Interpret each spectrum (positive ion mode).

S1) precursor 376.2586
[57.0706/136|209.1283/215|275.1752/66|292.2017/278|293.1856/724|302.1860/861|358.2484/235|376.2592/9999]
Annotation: [M+H]+ of C21H33N3O3, probably CC(C)(C)C(=O)Nc1cc(NC(=O)C(C)(C)C)cc(NC(=O)C(C)(C)C)c1. Class: Benzene and substituted derivatives. tR 2.8 min. Energy setting: 30.
Candidates for C21H33N3O3 [M+H]+, with the chance of each: 76% CC(C)(C)C(=O)Nc1cc(NC(=O)C(C)(C)C)cc(NC(=O)C(C)(C)C)c1; 24% not listed
Peaks: 57.0706 C4H9+; 209.1283 C11H17N2O2+ (loss of C10H17NO); 275.1752 C16H23N2O2+ (loss of C5H11NO); 292.2017 C16H26N3O2+ (loss of C5H8O); 293.1856 C16H25N2O3+ (loss of C5H9N); 302.1860 C17H24N3O2+ (loss of C4H10O); 358.2484 C21H32N3O2+ (loss of H2O); 376.2592 C21H34N3O3+ (precursor)

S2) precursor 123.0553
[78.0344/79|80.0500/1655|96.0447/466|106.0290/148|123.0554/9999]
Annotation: [M+H]+ of C6H6N2O; probably Nicotinamide, NC(=O)c1cccnc1 or a near isomer. Class: Pyridines and derivatives. tR 2.7 min. Energy setting: 30.
Candidates for C6H6N2O [M+H]+, with the chance of each: 45% Nicotinamide, NC(=O)c1cccnc1; 55% not listed
Peaks: 78.0344 C5H4N+ (loss of CH3NO); 80.0500 C5H6N+ (loss of HNCO); 96.0447 C5H6NO+ (loss of HCN); 106.0290 C6H4NO+ (loss of NH3); 123.0554 C6H7N2O+ (precursor)

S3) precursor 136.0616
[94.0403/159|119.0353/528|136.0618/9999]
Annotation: Ion formula C5H6N5+; adduct and structure open. tR 2.6 min. Energy setting: 30.
Peaks: 94.0403 C4H4N3+ (loss of CH2N2); 119.0353 C5H3N4+ (loss of NH3); 136.0618 C5H6N5+ (precursor)

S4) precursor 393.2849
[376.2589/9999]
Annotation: Best ion formula, uncertain: C21H37N4O3+. A better scan would help confirm this. tR 2.5 min. Energy setting: 30.
Candidates for C21H33N3O3 [M+NH4]+, with the chance of each: 28% CC(C)(C)C(=O)Nc1cc(NC(=O)C(C)(C)C)cc(NC(=O)C(C)(C)C)c1; 4% CC(C)(C)C(=O)Nc1ccc(NC(=O)C(C)(C)C)c(NC(=O)C(C)(C)C)c1; 3% CC(C)CC(=O)Nc1cc(NC(=O)C(C)(C)C)cc(NC(=O)C(C)(C)C)c1; 65% not listed
Peaks: 376.2589 C21H34N3O3+ (loss of NH3)

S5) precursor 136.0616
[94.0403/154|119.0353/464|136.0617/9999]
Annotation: Ion formula C5H6N5+; adduct and structure open. tR 2.8 min. Energy setting: 30.
Peaks: 94.0403 C4H4N3+ (loss of CH2N2); 119.0353 C5H3N4+ (loss of NH3); 136.0617 C5H6N5+ (precursor)

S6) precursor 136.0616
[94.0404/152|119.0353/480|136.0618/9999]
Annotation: Ion formula C5H6N5+; adduct and structure open. tR 2.7 min. Energy setting: 30.
Peaks: 94.0404 C4H4N3+ (loss of CH2N2); 119.0353 C5H3N4+ (loss of NH3); 136.0618 C5H6N5+ (precursor)

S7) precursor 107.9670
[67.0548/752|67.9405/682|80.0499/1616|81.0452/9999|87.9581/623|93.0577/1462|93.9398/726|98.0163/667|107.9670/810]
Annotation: Formula: undetermined. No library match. tR 2.7 min. Energy setting: 30.

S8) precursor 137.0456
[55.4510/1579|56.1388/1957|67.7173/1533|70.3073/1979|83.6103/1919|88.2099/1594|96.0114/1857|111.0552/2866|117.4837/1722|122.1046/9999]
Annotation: Ion formula C5H5N4O+; adduct and structure open. A better scan would help confirm this. Much of the strong signal is not assigned to this ion. tR 2.7 min. Energy setting: 30.

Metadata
Organism: Mus musculus
Acquired on: Thermo Q Exactive HF-X Orbitrap
Study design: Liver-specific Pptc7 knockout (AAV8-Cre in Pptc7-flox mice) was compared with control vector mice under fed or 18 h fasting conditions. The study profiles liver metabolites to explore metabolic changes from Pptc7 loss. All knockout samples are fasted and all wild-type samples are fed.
Extract: acetonitrile/methanol/water 4/4/2
Genotype: hepatic Pptc7 knockout
Method: HILIC positive mode
Treatment: fasting 18 h
Material: Liver
Study: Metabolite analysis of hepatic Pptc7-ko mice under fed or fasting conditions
